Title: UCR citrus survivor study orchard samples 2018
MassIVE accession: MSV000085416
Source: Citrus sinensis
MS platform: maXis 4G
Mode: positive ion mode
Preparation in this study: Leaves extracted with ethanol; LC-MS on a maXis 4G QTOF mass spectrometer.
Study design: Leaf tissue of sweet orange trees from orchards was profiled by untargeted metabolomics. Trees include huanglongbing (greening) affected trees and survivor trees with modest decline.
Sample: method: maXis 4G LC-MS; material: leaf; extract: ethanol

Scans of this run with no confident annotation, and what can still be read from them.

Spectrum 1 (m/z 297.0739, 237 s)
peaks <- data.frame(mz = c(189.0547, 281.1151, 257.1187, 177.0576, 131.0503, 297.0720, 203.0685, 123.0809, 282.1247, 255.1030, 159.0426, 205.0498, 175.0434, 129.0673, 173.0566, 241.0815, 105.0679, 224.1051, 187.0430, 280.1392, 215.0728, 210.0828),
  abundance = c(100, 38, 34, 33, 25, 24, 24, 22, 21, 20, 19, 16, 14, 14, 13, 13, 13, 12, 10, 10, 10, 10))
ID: Assigned ions: 189.0547 C11H9O3+, 123.0809 C8H11O+. Tentative composition C15H14NaO5+.

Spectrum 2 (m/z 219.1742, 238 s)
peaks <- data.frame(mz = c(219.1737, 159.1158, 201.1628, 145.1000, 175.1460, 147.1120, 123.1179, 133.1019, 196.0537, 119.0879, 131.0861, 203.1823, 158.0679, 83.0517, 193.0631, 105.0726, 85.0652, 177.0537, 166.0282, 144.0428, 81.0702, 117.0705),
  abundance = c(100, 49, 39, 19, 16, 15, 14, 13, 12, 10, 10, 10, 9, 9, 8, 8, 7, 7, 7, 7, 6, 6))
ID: Precursor loses H2O to 201.1628. Fragments: 201.1628 C15H21+, 159.1158 C12H15+. Composition C15H23O+; not identified further.

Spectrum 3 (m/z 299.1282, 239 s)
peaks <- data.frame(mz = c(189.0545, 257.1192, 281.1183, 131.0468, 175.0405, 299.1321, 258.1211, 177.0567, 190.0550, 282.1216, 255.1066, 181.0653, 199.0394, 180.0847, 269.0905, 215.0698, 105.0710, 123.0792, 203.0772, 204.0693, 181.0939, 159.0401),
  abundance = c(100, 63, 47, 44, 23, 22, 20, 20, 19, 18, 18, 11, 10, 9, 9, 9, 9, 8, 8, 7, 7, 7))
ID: Precursor loses H2O to 281.1183. Tentative composition C18H19O4+. This scan alone may not settle the call.
